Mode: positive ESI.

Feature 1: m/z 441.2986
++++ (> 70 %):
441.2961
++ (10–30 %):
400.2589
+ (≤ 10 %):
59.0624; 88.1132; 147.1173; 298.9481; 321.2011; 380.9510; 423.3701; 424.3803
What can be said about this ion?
Tentative composition C23H46KO5+. This ion alone may not settle the call. It comes off at 3.5 min.

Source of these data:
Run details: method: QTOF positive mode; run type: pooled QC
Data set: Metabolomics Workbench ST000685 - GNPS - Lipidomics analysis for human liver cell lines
Keywords: Metabolomics Workbench, ST000685, MS analysis
